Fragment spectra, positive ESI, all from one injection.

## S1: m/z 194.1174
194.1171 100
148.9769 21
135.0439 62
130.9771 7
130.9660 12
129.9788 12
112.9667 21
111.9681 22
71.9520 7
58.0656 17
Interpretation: C11H16NO2+; most likely C11H16NO2 as [M]+. No structure assigned. Retention time: 8.0 min.

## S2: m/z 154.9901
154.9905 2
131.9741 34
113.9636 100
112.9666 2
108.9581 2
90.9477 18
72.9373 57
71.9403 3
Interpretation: Reads as inorganic or metal-containing ion. Estimated probability 0.80. Retention time: 8.0 min.

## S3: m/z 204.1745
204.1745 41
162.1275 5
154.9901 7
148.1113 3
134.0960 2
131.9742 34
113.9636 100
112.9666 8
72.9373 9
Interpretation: Ion formula probably C14H22N+. This ion alone may not settle the call. Much of the strong signal is not assigned to this ion. Retention time: 8.0 min.

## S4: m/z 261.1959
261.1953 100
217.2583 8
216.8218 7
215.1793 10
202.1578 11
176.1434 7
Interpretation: Ion formula probably C16H25N2O+. A better scan would help confirm this. Retention time: 8.0 min.

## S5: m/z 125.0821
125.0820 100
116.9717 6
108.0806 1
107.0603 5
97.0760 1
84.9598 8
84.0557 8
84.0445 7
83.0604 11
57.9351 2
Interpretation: Ion formula probably C5H9N4+. Retention time: 8.0 min.

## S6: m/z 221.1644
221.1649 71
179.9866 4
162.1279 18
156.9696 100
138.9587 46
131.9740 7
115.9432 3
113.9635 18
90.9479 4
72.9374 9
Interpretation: Reads as inorganic or metal-containing ion. Estimated probability 0.80. Retention time: 8.1 min.

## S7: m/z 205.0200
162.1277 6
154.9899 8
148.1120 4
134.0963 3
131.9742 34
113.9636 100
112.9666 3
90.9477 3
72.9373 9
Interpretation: Reads as inorganic or metal-containing ion. Estimated probability 0.80. Retention time: 8.1 min.

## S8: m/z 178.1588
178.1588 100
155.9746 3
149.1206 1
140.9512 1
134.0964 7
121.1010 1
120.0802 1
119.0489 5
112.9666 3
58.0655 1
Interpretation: C12H20N+; most likely C12H19N as [M+H]+. No structure assigned. Retention time: 8.1 min.

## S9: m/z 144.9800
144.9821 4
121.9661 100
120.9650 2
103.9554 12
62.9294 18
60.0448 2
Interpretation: Reads as inorganic or metal-containing ion. A better scan would help confirm this. Estimated probability 0.78. Retention time: 8.1 min.

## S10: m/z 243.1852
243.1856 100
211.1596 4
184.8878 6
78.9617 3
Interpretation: Ion formula probably C16H23N2+. This ion alone may not settle the call. Retention time: 8.1 min.

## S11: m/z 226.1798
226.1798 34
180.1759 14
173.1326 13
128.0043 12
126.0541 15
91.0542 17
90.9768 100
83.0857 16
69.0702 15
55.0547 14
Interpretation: Ion formula probably C13H24NO2+. Retention time: 8.2 min.

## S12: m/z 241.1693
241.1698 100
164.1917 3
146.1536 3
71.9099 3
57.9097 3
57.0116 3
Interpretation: Ion formula probably C16H21N2+. A better scan would help confirm this. Retention time: 8.2 min.

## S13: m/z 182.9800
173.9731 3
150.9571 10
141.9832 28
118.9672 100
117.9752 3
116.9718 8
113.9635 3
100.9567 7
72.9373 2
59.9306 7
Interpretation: Reads as inorganic or metal-containing ion. Estimated probability 0.80. Retention time: 8.2 min.

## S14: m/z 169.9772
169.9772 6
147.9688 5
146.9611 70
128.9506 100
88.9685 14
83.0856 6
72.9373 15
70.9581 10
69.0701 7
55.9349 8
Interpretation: Reads as inorganic or metal-containing ion. Estimated probability 0.80. Retention time: 8.3 min.

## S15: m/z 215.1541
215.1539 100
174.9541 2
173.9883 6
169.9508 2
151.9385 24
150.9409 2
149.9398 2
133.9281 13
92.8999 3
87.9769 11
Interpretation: Reads as inorganic or metal-containing ion. Estimated probability 0.80. Retention time: 8.3 min.

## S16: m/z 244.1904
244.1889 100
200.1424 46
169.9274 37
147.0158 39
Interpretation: Ion formula probably C13H26NO3+. Retention time: 8.3 min.

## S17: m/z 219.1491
219.1491 100 C13H19N2O+ precursor
202.1584 6
176.1430 16 C12H18N+
174.1276 12 C12H16N+
162.1277 11 C11H16N+
160.1122 6 C11H14N+
155.9334 6
154.9744 11
148.1116 25 C10H14N+
134.0963 4 C9H12N+
Interpretation: C13H19N2O+; most likely C13H18N2O as [M+H]+. No structure assigned. Estimated probability 0.84. Retention time: 8.3 min.

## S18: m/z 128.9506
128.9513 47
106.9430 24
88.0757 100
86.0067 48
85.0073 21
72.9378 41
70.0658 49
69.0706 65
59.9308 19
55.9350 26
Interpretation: Reads as inorganic or metal-containing ion. A better scan would help confirm this. Estimated probability 0.78. Retention time: 8.3 min.

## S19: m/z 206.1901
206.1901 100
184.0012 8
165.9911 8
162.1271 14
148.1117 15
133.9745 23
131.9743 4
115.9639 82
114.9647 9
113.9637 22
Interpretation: By mass alone: 162.1271 C11H16N+, 148.1117 C10H14N+. Retention time: 8.4 min.

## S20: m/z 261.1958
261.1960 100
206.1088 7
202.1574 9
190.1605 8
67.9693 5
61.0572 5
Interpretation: The ion is C16H25N2O+. A better scan would help confirm this. Retention time: 8.4 min.

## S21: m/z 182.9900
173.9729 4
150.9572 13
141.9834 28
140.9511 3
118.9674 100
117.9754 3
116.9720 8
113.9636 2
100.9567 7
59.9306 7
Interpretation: Reads as inorganic or metal-containing ion. Estimated probability 0.80. Retention time: 8.4 min.

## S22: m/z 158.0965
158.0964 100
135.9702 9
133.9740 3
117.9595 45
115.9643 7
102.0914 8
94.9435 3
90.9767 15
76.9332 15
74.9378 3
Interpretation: Reads as inorganic or metal-containing ion. Estimated probability 0.80. Retention time: 8.4 min.

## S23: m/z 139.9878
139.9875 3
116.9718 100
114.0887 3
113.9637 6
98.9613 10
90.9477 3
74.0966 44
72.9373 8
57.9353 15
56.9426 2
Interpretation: Reads as inorganic or metal-containing ion. A better scan would help confirm this. Estimated probability 0.78. Retention time: 8.4 min.

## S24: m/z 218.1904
218.1905 100 C15H24N+ precursor
176.1437 9 C12H18N+
174.1277 4 C12H16N+
162.1281 4 C11H16N+
160.1125 4 C11H14N+
154.9744 4
153.9370 21
148.1120 12 C10H14N+
135.9264 8
134.0962 3 C9H12N+
Interpretation: Ion formula probably C15H24N+. Estimated probability 0.63. Retention time: 8.5 min.
Ranked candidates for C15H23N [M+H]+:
  0.21 3,5,5,8,8-pentamethyl-6,7-dihydronaphthalen-2-amine, Cc1cc2c(cc1N)C(C)(C)CCC2(C)C
  0.15 Myrmicarin 217, CCCc1c(CC)c2n3c1CCC3CCC2
  0.64 not listed

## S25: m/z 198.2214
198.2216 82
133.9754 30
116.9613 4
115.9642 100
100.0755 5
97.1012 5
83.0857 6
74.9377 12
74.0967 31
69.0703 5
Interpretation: C13H28N+; most likely C13H27N as [M+H]+. No structure assigned. Retention time: 8.5 min.

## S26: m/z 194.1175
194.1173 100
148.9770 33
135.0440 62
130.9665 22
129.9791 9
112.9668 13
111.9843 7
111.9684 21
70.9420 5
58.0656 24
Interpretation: C11H16NO2+; most likely C11H16NO2 as [M]+. No structure assigned. Retention time: 8.5 min.

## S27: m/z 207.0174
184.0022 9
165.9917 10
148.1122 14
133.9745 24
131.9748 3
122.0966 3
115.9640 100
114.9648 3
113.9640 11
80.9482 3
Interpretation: Reads as inorganic or metal-containing ion. Estimated probability 0.80. Retention time: 8.5 min.

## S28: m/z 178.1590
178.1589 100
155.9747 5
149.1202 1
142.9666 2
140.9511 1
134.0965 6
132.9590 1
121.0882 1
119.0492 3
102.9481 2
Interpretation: Ion formula probably C12H20N+. Retention time: 8.5 min.

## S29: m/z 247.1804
247.1804 100 C15H23N2O+ precursor
204.1759 6
188.1432 9 C13H18N+
176.1436 9 C12H18N+
162.1279 6 C11H16N+
124.0871 18
66.9623 4
57.0704 21 C4H9+
Interpretation: Ion formula probably C15H23N2O+. A better scan would help confirm this. Estimated probability 0.86. Retention time: 8.5 min.

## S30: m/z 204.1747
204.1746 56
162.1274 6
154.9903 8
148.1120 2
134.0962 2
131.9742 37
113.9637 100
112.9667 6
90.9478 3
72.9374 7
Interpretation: The ion is C14H22N+. This ion alone may not settle the call. Much of the strong signal is not assigned to this ion. Retention time: 8.5 min.

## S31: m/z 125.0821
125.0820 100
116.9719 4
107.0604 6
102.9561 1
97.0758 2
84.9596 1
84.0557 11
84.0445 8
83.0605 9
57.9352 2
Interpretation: Ion formula probably C5H9N4+. Retention time: 8.6 min.

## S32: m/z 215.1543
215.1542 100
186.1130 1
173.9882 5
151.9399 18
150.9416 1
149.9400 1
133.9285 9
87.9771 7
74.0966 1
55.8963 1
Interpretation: Reads as inorganic or metal-containing ion. Estimated probability 0.80. Retention time: 8.6 min.

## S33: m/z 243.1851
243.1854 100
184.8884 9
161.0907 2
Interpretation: Ion formula probably C16H23N2+. This ion alone may not settle the call. Retention time: 8.6 min.

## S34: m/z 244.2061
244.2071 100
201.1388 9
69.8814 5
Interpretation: Ion formula probably C17H26N+. A better scan would help confirm this. Retention time: 8.6 min.

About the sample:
Organism: Rattus
Instrument: Q Exactive
Preparation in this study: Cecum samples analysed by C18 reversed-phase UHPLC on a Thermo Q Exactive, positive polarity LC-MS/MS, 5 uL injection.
Material: cecum
Method: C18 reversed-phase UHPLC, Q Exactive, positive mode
Title: SEED - Rat Cecum
Keywords: SEED, CMI, rat, cecum
